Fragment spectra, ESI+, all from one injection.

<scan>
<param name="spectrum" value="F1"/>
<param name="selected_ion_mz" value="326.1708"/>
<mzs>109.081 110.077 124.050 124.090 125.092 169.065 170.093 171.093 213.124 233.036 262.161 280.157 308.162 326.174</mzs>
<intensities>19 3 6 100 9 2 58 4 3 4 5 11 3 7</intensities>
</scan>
Tentative composition C15H24N3O5+. (p = 0.55). Eluted at 72 s.
Assigned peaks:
m/z 124.050 C5H6N3O+
m/z 170.093 C7H12N3O2+
m/z 171.093 C11H11N2+
m/z 326.174 precursor

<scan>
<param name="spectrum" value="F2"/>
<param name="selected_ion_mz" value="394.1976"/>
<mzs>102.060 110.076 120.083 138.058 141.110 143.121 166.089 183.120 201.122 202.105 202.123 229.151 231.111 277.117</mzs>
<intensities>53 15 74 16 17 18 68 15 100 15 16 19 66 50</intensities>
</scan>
Tentative composition C19H28N3O6+. The call may need more than this one scan. Eluted at 167 s.

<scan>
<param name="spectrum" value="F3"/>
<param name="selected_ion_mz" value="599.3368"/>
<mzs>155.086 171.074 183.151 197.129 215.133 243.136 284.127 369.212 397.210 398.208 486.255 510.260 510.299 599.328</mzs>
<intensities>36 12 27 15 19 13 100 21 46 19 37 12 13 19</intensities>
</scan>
Small ions: 155.086 C12H11+. No confident formula. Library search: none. Eluted at 178 s.

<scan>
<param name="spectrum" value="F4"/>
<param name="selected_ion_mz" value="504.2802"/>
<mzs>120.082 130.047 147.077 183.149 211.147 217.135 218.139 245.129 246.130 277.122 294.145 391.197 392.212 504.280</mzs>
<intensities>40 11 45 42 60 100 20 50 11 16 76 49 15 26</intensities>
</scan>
Ion C25H38N5O6+, likely [M+H]+ of C25H37N5O6; structure open. (p = 0.76). Eluted at 182 s.
Assigned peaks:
m/z 120.082 C8H10N+
m/z 147.077 C5H11N2O3+
m/z 183.149 C10H19N2O+
m/z 211.147 C16H19+
m/z 217.135 C13H17N2O+
m/z 245.129 C14H17N2O2+
m/z 277.122 C19H17O2+
m/z 294.145 C14H20N3O4+
m/z 391.197 C19H27N4O5+
m/z 392.212 C22H26N5O2+
m/z 504.280 precursor
Possible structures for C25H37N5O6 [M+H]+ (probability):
CC(C)CC(N)C(=O)N1CCCC1C(=O)NC(Cc1ccccc1)C(=O)NC(CCC(N)=O)C(=O)O (in silico) 0.12
none of these 0.88

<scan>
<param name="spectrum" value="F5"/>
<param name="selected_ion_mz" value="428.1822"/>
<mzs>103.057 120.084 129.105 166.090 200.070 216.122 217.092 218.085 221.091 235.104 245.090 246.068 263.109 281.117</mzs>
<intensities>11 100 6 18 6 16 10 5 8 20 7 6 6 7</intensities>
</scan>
Tentative composition C22H26N3O6+. This scan alone may not settle the call. Much of the strong signal is not assigned to this ion. Eluted at 197 s.

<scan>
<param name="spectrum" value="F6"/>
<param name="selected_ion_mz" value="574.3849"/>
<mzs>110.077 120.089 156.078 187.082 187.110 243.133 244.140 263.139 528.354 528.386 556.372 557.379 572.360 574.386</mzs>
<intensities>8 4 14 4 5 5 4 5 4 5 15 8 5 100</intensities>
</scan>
Tentative composition C32H52N3O6+. (p = 0.76). Eluted at 211 s.
Assigned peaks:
m/z 156.078 C6H10N3O2+
m/z 187.110 C8H15N2O3+
m/z 243.133 C11H19N2O4+
m/z 263.139 C14H19N2O3+
m/z 528.386 C31H50N3O4+
m/z 556.372 C32H50N3O5+
m/z 574.386 precursor

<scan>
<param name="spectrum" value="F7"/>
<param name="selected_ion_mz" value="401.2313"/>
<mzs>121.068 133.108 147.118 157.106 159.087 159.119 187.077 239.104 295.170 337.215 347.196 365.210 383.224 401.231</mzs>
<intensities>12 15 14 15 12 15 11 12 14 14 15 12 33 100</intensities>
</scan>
Composition C24H33O5+; not identified further. Eluted at 235 s.

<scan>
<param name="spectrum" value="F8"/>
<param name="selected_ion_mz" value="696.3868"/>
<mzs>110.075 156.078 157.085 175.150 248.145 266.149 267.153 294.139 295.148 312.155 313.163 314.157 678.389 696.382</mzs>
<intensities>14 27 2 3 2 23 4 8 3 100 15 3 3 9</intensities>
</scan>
Ion C38H54N3O9+, likely [M+H]+ of C38H53N3O9; structure open. (p = 0.87). Eluted at 242 s.
Assigned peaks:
m/z 266.149 C13H20N3O3+
m/z 312.155 C14H22N3O5+
m/z 696.382 precursor
Possible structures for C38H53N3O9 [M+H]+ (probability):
CC12CCC3C(CCC4CC(OC(=O)CCCCCCC(=O)NC(Cc5c[nH]cn5)C(=O)O)CCC43CO)C1(O)CCC2c1ccc(=O)oc1 0.26
CC12CCC(OC(=O)CCCCCCC(=O)NC(Cc3c[nH]cn3)C(=O)O)CC1CCC1C2C(O)CC2(C)C(c3ccc(=O)oc3)CCC12O (in silico) 0.07
CC12CCC3C(CCC4CC(OC(=O)C(N)Cc5cncn5C(=O)CCCCCCC(=O)O)CCC43CO)C1(O)CCC2c1ccc(=O)oc1 0.05
none of these 0.62

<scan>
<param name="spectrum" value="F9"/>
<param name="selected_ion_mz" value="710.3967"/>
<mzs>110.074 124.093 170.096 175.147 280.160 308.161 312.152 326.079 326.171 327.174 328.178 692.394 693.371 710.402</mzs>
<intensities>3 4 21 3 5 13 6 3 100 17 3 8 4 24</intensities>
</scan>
Tentative formulas, best first: C39H56N3O9+ (90% of fragment height). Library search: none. Eluted at 244 s.

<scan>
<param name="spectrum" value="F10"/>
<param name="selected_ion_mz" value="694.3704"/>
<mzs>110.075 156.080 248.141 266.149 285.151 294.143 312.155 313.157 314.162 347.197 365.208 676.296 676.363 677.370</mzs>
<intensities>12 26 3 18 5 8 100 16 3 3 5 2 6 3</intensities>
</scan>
Tentative composition C38H52N3O9+. (p = 0.65). Eluted at 263 s.
Assigned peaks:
m/z 156.080 C11H10N+
m/z 285.151 C18H21O3+
m/z 312.155 C14H22N3O5+
m/z 365.208 C19H29N2O5+
m/z 676.363 C38H50N3O8+
Possible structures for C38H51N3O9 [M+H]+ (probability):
CC12CCC(OC(=O)C(Cc3cnc[nH]3)NC(=O)CCCCCCC(=O)O)CC1(O)CCC1C2CCC2(C)C(c3ccc(=O)oc3)CC3OC312 0.15
none of these 0.85

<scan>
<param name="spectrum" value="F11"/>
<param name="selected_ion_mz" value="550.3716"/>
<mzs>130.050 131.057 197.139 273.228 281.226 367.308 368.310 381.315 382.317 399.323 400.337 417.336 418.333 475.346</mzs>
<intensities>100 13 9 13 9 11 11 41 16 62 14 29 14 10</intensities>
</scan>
Tentative composition C31H52NO7+. (p = 0.52). Eluted at 263 s.
Assigned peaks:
m/z 130.050 C5H8NO3+
m/z 281.226 C21H29+
m/z 381.315 C27H41O+
m/z 417.336 C27H45O3+
m/z 418.333 C26H44NO3+
m/z 475.346 C29H47O5+

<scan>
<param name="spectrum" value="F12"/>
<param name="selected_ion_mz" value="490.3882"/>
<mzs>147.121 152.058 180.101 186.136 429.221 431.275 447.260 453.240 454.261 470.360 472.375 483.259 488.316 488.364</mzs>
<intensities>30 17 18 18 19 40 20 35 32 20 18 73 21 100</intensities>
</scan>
Tentative composition C30H52NO4+. Eluted at 268 s.

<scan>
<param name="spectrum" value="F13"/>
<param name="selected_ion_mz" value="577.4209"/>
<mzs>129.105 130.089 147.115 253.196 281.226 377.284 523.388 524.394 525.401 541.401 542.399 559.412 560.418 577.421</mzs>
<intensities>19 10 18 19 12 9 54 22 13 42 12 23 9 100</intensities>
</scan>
Tentative composition C33H57N2O6+. (p = 0.56). Eluted at 275 s.
Assigned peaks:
m/z 253.196 C19H25+
m/z 281.226 C21H29+
m/z 377.284 C22H37N2O3+
m/z 541.401 C33H53N2O4+
m/z 559.412 C33H55N2O5+
m/z 577.421 precursor

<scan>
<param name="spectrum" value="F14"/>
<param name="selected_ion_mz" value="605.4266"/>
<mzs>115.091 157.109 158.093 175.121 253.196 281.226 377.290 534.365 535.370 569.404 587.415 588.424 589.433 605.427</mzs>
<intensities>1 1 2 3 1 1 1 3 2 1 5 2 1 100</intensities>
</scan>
Tentative composition C33H57N4O6+. (p = 0.73). Eluted at 278 s.
Assigned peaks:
m/z 157.109 C6H13N4O+
m/z 158.093 C6H12N3O2+
m/z 253.196 C19H25+
m/z 535.370 C32H47N4O3+
m/z 569.404 C33H53N4O4+
m/z 587.415 C33H55N4O5+
m/z 605.427 precursor

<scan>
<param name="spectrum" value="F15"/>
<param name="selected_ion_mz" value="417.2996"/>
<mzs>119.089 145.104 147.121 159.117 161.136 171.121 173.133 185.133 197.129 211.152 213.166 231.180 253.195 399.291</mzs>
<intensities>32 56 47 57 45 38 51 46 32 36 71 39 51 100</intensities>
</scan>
Ion C26H41O4+, likely [M+H-2H2O]+ of C26H44O6; structure open. (p = 0.74). Eluted at 291 s.
Assigned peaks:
m/z 159.117 C12H15+
m/z 173.133 C13H17+
m/z 185.133 C14H17+
m/z 213.166 C16H21+
m/z 253.195 C19H25+
m/z 399.291 C26H39O3+

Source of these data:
Source given for the study: animalia
MS platform: maXis
Preparation in this study: Bile extracts, positive mode LC-MS/MS on a Bruker maXis instrument.
This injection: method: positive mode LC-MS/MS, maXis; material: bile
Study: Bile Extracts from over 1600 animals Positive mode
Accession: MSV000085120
